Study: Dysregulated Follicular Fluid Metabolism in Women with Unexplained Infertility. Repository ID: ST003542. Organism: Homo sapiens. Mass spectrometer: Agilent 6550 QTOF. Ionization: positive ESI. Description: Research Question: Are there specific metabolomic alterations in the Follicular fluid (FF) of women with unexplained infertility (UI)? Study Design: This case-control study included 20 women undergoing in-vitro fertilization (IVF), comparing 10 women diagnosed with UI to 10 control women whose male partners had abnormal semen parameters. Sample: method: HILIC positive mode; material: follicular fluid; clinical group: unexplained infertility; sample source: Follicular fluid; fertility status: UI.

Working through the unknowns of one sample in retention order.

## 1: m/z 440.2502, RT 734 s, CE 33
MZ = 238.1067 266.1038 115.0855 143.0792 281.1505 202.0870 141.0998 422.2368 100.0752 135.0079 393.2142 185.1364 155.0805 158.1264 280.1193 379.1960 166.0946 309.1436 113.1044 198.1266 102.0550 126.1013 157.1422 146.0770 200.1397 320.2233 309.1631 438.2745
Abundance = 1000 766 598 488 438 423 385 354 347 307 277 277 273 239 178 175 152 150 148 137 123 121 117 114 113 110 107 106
By mass alone: 126.1013 C6H12N3+, 115.0855 C5H11N2O+, 100.0752 C5H10NO+.

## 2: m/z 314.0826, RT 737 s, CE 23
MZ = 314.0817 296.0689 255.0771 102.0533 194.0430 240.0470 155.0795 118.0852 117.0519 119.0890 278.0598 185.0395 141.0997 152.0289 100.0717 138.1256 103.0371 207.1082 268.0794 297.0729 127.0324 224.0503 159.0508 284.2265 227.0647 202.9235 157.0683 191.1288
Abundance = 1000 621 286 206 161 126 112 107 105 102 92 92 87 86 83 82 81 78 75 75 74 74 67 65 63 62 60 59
The ion is C11H17NNaO8+. Another ion of the same compound would help confirm this.

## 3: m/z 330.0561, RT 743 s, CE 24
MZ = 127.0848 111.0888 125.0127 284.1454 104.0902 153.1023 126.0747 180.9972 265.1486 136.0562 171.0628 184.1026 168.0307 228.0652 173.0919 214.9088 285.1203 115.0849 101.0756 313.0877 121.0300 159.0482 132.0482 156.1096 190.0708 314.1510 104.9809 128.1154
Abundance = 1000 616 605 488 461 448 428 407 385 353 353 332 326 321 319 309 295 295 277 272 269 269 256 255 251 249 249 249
Best ion formula, uncertain: C11H17KNO8+. Another ion of the same compound would help confirm this.

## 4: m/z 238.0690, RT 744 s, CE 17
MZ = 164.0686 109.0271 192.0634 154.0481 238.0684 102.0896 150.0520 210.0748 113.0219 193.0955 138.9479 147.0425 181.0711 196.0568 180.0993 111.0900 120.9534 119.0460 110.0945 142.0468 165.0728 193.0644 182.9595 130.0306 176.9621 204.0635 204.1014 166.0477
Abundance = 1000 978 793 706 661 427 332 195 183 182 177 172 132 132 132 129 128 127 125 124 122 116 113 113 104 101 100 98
Best ion formula, uncertain: C11H12NO5+.
Peak assignments: 109.0271 = C6H5O2+ loss of C5H7NO3; 113.0219 = C5H5O3+ loss of C6H7NO2; 147.0425 = C9H7O2+ loss of C2H5NO3; 154.0481 = C7H8NO3+ loss of C4H4O2; 164.0686 = C9H10NO2+ loss of C2H2O3; 166.0477 = C8H8NO3+ loss of C3H4O2; 181.0711 = C9H11NO3+•; 192.0634 = C10H10NO3+ loss of CH2O2; 210.0748 = C10H12NO4+ loss of CO; 238.0684 = C11H12NO5+ precursor

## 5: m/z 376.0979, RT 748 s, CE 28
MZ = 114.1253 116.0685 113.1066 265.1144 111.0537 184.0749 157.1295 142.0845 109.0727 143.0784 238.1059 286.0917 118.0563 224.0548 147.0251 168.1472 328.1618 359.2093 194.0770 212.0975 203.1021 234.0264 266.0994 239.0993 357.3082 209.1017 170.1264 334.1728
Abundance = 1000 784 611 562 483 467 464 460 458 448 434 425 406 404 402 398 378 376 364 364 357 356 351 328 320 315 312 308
By mass alone: 142.0845 C7H12NO2+, 113.1066 C6H13N2+, 111.0537 C5H7N2O+.

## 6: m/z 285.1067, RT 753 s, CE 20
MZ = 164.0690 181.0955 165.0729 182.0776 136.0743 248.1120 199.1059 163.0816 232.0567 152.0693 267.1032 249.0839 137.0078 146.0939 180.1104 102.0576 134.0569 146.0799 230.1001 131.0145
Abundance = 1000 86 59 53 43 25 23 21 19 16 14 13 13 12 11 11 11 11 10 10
Tentative formulas, best first: C12H17N2O6+, score 0.09.

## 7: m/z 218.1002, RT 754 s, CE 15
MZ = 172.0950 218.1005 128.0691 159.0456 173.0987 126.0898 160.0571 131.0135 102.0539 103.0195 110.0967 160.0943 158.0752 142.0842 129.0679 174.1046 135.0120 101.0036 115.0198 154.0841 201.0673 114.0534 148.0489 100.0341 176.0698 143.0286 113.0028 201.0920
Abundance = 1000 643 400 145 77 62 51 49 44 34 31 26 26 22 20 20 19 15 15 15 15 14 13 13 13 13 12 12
Mass differences fit CH2O2 to 172.0950. Tentative formulas, best first: C9H16NO5+, score 0.56. The first would be C9H15NO5 as [M+H]+. Assuming C9H16NO5+: fragment formulas: 172.0950 C8H14NO3+, 128.0691 C6H10NO2+, 126.0898 C7H12NO+, 102.0539 C4H8NO2+.

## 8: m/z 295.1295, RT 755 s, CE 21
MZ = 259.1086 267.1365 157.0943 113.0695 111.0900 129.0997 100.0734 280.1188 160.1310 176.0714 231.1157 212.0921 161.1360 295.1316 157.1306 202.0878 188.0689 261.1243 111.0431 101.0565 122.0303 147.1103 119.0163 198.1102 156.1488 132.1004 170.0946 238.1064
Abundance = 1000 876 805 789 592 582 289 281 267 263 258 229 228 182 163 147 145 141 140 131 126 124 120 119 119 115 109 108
Mass differences fit 2 H2O to 259.1086. By mass alone: 170.0946 C12H12N+, 132.1004 C6H14NO2+, 113.0695 C5H9N2O+, 111.0431 C6H7O2+.

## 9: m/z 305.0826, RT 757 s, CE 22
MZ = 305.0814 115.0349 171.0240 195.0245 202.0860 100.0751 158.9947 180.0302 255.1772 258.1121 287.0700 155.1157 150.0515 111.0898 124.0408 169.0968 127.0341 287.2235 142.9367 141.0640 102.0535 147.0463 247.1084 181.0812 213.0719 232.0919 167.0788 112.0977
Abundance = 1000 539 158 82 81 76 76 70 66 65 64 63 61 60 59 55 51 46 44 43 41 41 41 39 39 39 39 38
By mass alone: 141.0640 C6H9N2O2+, 102.0535 C4H8NO2+, 100.0751 C5H10NO+.

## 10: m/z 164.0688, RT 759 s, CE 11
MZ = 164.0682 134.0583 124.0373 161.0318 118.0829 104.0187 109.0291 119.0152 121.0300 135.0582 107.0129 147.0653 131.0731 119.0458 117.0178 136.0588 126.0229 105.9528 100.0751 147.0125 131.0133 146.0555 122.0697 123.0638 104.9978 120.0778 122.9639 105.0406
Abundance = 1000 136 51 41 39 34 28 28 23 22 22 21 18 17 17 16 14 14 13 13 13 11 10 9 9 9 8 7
Mass differences fit CH2O to 134.0583. By mass alone: 147.0653 C7H7N4+, 134.0583 C8H8NO+, 122.0697 C6H8N3+, 100.0751 C5H10NO+.

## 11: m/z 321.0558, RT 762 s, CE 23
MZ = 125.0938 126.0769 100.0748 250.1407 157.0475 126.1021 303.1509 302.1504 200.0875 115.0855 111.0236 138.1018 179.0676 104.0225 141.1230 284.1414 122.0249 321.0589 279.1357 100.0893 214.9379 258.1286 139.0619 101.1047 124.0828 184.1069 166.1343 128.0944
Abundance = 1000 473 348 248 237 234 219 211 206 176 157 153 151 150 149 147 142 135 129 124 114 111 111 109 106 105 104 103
By mass alone: 115.0855 C5H11N2O+, 100.0748 C5H10NO+.

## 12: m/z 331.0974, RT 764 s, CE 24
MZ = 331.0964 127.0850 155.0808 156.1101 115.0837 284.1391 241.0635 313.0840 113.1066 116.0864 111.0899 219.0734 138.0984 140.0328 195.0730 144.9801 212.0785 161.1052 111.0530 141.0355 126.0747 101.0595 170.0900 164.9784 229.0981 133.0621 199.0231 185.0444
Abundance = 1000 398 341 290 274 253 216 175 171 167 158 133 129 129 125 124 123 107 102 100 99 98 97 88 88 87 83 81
By mass alone: 127.0850 C6H11N2O+, 113.1066 C6H13N2+.

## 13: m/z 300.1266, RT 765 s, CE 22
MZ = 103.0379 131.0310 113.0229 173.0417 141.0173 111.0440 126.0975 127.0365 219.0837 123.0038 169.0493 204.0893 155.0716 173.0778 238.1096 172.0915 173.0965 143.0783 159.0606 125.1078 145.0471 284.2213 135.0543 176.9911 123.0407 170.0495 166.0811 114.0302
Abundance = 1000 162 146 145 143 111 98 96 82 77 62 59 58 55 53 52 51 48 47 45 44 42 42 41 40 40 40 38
By mass alone: 169.0493 C9H5N4+, 141.0173 C6H5O4+, 103.0379 C4H7O3+. Tentative formulas, best first: C10H22NO9+, score 0.17.

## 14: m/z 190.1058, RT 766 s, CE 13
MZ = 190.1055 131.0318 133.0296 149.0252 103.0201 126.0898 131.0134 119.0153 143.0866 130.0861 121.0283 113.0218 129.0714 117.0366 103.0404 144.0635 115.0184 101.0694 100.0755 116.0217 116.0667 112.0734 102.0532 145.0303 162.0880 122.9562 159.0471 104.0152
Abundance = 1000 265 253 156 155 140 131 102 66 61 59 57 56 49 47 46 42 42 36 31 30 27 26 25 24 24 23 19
Mass differences fit C2H6O to 144.0635, C3H9N to 131.0318, CH2O2 + H2O to 126.0898. By mass alone: 126.0898 C7H12NO+.

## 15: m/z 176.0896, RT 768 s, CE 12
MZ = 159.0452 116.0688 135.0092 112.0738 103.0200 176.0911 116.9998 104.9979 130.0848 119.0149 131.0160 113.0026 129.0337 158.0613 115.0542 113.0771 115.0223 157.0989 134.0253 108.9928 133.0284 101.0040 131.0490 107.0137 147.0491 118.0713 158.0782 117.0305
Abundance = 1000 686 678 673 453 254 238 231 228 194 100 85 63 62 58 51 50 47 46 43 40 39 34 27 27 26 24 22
Best ion formula, uncertain: C7H14NO4+. Much of the strong signal is not assigned to this ion.

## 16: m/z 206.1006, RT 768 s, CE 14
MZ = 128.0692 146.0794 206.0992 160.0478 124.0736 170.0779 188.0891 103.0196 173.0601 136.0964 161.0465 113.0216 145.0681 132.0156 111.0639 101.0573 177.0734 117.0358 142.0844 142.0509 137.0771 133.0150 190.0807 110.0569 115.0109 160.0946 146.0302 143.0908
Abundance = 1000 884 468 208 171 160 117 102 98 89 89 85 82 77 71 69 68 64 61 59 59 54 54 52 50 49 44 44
Likely formula C8H15NO5 ([M+H]+, ion C8H16NO5+).
Peak assignments: 113.0216 = C5H5O3+ loss of C3H11NO2; 124.0736 = C7H10NO+ loss of CH6O4; 128.0692 = C6H10NO2+ loss of C2H6O3; 136.0964 = C5H14NO3+ loss of C3H2O2; 142.0844 = C7H12NO2+ loss of CH2O2 + H2O; 146.0794 = C6H12NO3+ loss of C2H4O2; 160.0946 = C7H14NO3+ loss of CH2O2; 177.0734 = C7H13O5+ loss of CH3N; 188.0891 = C8H14NO4+ loss of H2O; 206.0992 = C8H16NO5+ precursor

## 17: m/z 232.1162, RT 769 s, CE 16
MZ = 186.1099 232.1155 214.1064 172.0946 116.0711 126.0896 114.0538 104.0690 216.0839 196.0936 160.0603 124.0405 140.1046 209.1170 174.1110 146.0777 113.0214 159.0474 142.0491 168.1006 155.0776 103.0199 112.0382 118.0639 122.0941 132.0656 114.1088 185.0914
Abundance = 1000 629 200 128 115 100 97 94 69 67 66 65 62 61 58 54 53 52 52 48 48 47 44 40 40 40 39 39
Likely formula C10H17NO5 ([M+H]+, ion C10H18NO5+). Class: Carboxylic acids and derivatives.
Peak assignments: 104.0690 = C4H10NO2+ loss of C6H8O3; 112.0382 = C5H6NO2+ loss of C5H12O3; 113.0214 = C5H5O3+ loss of C5H13NO2; 114.0538 = C5H8NO2+ loss of C5H10O3; 118.0639 = C8H8N+ loss of C2H10O5; 126.0896 = C7H12NO+ loss of C3H6O4; 140.1046 = C8H14NO+ loss of C2H4O4; 142.0491 = C6H8NO3+ loss of C4H10O2; 168.1006 = C9H14NO2+ loss of CH2O2 + H2O; 172.0946 = C8H14NO3+ loss of C2H4O2; 174.1110 = C8H16NO3+ loss of C2H2O2; 186.1099 = C9H16NO3+ loss of CH2O2; 216.0839 = C9H14NO5+ loss of CH4; 232.1155 = C10H18NO5+ precursor

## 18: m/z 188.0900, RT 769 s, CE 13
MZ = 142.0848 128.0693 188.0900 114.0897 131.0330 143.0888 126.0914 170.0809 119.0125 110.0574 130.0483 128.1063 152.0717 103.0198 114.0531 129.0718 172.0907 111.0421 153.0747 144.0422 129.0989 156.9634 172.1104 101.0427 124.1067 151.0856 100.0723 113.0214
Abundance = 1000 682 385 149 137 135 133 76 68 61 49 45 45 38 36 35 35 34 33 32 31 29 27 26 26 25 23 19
Likely formula C8H13NO4 ([M+H]+, ion C8H14NO4+). Class: Carboxylic acids and derivatives.
Peak assignments: 114.0897 = C6H12NO+ loss of C2H2O3; 128.0693 = C6H10NO2+ loss of C2H4O2; 130.0483 = C5H8NO3+ loss of C3H6O; 131.0330 = C5H7O4+ loss of C3H7N; 142.0848 = C7H12NO2+ loss of CH2O2; 188.0900 = C8H14NO4+ precursor

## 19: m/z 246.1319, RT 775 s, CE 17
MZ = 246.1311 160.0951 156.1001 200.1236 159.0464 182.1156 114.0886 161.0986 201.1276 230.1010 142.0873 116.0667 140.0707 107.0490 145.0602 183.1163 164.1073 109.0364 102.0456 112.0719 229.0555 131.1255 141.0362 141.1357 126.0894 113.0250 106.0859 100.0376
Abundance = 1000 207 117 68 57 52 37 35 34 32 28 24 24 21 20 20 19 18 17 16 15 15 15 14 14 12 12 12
Best ion formula, uncertain: C11H20NO5+.
Peak assignments: 100.0376 = C4H6NO2+ loss of C7H14O3; 106.0859 = C4H12NO2+ loss of C7H8O3; 107.0490 = C7H7O+ loss of C4H13NO4; 126.0894 = C7H12NO+ loss of C4H8O4; 156.1001 = C8H14NO2+ loss of C3H6O3; 160.0951 = C7H14NO3+ loss of C4H6O2; 182.1156 = C10H16NO2+ loss of CH2O2 + H2O; 246.1311 = C11H20NO5+ precursor
